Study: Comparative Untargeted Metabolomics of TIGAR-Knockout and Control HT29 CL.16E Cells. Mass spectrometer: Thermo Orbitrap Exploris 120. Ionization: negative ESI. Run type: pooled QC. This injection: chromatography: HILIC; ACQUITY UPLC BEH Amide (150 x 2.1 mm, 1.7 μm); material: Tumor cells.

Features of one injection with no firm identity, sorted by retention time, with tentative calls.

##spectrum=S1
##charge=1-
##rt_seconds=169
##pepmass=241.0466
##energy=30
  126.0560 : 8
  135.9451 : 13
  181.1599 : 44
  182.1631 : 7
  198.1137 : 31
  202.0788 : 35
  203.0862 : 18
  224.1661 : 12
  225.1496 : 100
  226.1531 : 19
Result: Ion formula C9H9N2O6-; adduct and structure open. A better scan would help confirm this. Some main peaks are unassigned, so the spectrum may be mixed.

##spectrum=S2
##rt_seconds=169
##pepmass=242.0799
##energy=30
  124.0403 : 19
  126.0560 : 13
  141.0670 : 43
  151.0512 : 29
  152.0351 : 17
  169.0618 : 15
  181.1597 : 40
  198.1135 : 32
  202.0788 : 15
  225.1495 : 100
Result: Low-mass fragments fit 169.0618 C7H9N2O3-, 152.0351 C7H6NO3-, 141.0670 C6H9N2O2-, 126.0560 C6H8NO2-, 124.0403 C6H6NO2-. The spectrum may be mixed.

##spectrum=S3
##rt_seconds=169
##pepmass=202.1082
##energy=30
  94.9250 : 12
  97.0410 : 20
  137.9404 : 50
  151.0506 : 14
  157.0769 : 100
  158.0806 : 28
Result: Tentative composition C9H16NO4-.

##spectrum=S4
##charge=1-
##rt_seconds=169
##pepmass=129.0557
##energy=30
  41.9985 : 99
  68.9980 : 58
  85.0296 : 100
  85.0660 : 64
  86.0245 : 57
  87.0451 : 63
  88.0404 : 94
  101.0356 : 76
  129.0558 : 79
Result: Ion formula C6H9O3-; adduct and structure open.

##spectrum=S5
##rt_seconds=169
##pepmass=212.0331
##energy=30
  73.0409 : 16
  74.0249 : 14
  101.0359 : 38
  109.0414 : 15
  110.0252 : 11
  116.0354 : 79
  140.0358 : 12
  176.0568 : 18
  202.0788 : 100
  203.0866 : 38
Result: Tentative composition C6H11ClNO5-. Some main peaks are unassigned, so the spectrum may be mixed.

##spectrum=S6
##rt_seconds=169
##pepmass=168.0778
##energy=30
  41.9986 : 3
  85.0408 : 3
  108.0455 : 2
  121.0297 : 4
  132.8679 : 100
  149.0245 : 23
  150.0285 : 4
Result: C7H10N3O2-; most likely C7H11N3O2 as [M-H]-. No structure assigned. Some main peaks are unassigned, so the spectrum may be mixed. The spectrum may be mixed.

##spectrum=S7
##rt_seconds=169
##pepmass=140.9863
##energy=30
  70.9461 : 15
  79.9575 : 3
  87.9726 : 4
  94.9808 : 14 "CH3O3S- (CH2O2 lost)"
  113.9351 : 21
  115.9347 : 7
  122.9758 : 100 "C2H3O4S- (H2O lost)"
  140.9864 : 72 "precursor"
Result: Tentative composition C2H5O5S-. Estimated probability 0.80.

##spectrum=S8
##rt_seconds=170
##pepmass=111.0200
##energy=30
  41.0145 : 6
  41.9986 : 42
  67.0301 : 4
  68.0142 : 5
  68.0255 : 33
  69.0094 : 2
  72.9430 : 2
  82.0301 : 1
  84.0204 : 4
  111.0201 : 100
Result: Low-mass fragments fit 69.0094 C2HN2O-, 68.0142 C3H2NO-, 67.0301 C3H3N2-. The spectrum may be mixed.

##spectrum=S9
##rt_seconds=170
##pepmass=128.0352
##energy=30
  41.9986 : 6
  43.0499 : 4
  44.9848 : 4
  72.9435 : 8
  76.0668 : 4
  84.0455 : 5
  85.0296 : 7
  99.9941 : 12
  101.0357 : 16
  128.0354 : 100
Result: Tentative composition C5H6NO3-. The spectrum may be mixed.

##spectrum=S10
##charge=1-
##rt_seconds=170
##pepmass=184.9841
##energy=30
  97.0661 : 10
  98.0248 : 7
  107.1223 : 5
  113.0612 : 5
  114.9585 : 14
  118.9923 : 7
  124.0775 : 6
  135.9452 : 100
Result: Unassigned. The spectrum may be mixed.

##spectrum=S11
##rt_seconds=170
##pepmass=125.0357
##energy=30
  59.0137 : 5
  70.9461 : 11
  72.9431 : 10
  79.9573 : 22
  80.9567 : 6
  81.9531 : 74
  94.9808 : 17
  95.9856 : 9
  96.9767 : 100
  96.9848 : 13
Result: Tentative composition C5H5N2O2-. The spectrum may be mixed.

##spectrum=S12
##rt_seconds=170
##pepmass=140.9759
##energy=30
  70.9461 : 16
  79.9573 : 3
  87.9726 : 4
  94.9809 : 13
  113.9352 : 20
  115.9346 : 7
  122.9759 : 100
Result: Likely inorganic or metal-containing ion. Estimated probability 0.80. The spectrum may be mixed.

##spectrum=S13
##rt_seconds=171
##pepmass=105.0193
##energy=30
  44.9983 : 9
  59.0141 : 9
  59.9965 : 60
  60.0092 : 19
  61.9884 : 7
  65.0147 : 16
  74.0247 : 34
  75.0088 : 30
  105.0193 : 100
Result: Ion formula C3H5O4-; adduct and structure open.

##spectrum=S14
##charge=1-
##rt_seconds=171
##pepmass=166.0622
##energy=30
  41.9985 : 34 "CNO- (C6H8N2O lost)"
  70.0299 : 10 "C3H4NO- (C4H4N2O lost)"
  79.9572 : 10
  80.0143 : 15 "C4H2NO- (C3H6N2O lost)"
  85.0407 : 55 "C3H5N2O- (C4H3NO lost)"
  97.0406 : 70 "C4H5N2O- (C3H3NO lost)"
  121.0301 : 12
  139.0514 : 43 "C6H7N2O2- (HCN lost)"
  149.0244 : 100
  166.0626 : 17 "precursor"
Result: C7H8N3O2-; most likely C7H9N3O2 as [M-H]-. No structure assigned. Estimated probability 0.89.

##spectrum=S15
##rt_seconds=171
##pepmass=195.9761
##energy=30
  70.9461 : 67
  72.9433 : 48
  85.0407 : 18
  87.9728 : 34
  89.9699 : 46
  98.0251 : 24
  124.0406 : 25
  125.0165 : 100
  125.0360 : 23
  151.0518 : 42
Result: Unassigned.

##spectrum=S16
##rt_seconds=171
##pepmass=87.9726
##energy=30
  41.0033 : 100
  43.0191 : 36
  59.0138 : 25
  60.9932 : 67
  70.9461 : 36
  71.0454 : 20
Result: Neutral losses: NH3 to 70.9461. Low-mass fragments fit 41.0033 C2HO-.

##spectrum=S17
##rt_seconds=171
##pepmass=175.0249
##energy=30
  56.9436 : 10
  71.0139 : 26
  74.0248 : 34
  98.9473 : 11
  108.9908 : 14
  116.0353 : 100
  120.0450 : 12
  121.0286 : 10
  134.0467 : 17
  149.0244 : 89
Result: Tentative composition C6H7O6-. This ion alone may not settle the call. Some main peaks are unassigned, so the spectrum may be mixed.

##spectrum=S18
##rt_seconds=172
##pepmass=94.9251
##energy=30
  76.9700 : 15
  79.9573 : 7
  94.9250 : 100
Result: Likely inorganic or metal-containing ion. Estimated probability 0.80. The spectrum may be mixed.

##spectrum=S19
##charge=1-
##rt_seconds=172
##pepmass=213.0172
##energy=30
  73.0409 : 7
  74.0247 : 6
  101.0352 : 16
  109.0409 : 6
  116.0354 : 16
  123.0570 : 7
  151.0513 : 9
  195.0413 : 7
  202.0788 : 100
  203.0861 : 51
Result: Ion formula C6H10ClO6-; adduct and structure open. A better scan would help confirm this. Some main peaks are unassigned, so the spectrum may be mixed.

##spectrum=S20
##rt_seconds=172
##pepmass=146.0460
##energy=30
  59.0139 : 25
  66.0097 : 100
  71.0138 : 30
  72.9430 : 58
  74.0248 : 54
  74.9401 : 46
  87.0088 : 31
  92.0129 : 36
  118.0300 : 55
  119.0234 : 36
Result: Ion formula C5H8NO4-; adduct and structure open. The spectrum may be mixed.

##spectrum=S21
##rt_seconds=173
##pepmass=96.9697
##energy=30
  41.9985 : 33
  60.9931 : 100 "CHO3- (HCl lost)"
  77.9698 : 26
  78.0301 : 18
  78.9594 : 49 "CClO2- (H2O lost)"
  96.9696 : 53 "precursor"
Result: CH2ClO3-; most likely CH3ClO3 as [M-H]-. No structure assigned. Estimated probability 0.78.
Structure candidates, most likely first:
- chloromethanetriol, OC(O)(O)Cl as [M-H]-, p=0.41
- Carbonic acid, O=C(O)O as [M+Cl]-, p=0.13
- none of these, p=0.46

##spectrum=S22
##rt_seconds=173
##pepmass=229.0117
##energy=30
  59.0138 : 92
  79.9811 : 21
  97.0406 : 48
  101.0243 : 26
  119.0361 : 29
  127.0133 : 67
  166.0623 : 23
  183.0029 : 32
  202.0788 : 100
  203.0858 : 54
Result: Low-mass fragments fit 119.0361 C5H3N4-, 101.0243 C4H5O3-, 97.0406 C4H5N2O-, 59.0138 C2H3O2-.

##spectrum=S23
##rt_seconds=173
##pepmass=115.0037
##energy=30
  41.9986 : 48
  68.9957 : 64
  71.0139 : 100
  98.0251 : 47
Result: Ion formula C4H3O4-; adduct and structure open. The spectrum may be mixed.

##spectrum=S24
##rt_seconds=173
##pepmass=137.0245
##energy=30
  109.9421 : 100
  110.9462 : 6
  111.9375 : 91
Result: C7H5O3-; most likely C7H6O3 as [M-H]-. No structure assigned. Some main peaks are unassigned, so the spectrum may be mixed.

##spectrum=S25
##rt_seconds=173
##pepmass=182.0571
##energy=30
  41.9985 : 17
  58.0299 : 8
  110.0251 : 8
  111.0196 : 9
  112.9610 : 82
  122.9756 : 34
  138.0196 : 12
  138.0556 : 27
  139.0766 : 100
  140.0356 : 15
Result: Tentative composition C7H8N3O3-. This ion alone may not settle the call. Some main peaks are unassigned, so the spectrum may be mixed. The spectrum may be mixed.

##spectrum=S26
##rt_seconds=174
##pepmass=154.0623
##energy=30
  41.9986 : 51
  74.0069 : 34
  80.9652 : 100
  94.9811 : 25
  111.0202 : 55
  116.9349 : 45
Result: Tentative composition C6H8N3O2-. Some main peaks are unassigned, so the spectrum may be mixed.

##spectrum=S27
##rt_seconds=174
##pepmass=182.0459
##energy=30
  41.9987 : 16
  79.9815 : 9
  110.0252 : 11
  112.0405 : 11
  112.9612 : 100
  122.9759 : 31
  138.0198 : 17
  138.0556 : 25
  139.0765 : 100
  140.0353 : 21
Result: Tentative composition C8H8NO4-. This ion alone may not settle the call. Some main peaks are unassigned, so the spectrum may be mixed.

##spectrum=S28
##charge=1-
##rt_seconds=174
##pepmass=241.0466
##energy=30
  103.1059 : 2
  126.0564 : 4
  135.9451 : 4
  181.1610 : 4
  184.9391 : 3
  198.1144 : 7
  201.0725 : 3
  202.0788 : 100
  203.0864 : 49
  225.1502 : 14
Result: Ion formula C9H9N2O6-; adduct and structure open. A better scan would help confirm this. Some main peaks are unassigned, so the spectrum may be mixed.

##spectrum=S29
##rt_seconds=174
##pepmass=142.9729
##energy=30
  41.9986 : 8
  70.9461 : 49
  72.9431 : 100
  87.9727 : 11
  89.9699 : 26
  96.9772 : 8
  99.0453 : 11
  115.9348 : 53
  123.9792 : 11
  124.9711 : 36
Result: Likely inorganic or metal-containing ion. Estimated probability 0.80.

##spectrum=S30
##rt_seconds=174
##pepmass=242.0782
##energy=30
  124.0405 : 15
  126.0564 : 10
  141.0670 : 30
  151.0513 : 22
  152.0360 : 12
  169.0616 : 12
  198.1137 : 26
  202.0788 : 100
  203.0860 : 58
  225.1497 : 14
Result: Tentative composition C9H12N3O5-. Some main peaks are unassigned, so the spectrum may be mixed. The spectrum may be mixed.

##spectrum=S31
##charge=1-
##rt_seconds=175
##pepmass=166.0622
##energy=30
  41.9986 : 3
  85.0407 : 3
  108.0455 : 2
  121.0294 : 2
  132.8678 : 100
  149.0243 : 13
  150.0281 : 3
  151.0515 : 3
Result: Ion formula C7H8N3O2-; adduct and structure open. A better scan would help confirm this. Some main peaks are unassigned, so the spectrum may be mixed.

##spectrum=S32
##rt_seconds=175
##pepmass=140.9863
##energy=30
  70.9460 : 16
  79.9571 : 3
  87.9724 : 4
  94.9809 : 13 "CH3O3S- (CH2O2 lost)"
  113.9350 : 25
  115.9347 : 8
  122.9757 : 100 "C2H3O4S- (H2O lost)"
  140.9863 : 75 "precursor"
Result: Tentative composition C2H5O5S-. Estimated probability 0.80.

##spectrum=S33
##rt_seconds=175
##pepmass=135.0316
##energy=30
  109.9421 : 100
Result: Tentative composition C5H3N4O-. Some main peaks are unassigned, so the spectrum may be mixed. The spectrum may be mixed.

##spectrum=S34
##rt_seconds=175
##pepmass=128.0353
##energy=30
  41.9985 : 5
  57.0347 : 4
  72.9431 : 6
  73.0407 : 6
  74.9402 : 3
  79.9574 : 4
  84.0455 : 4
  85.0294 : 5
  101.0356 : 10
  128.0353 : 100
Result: Ion formula C5H6NO3-; adduct and structure open.
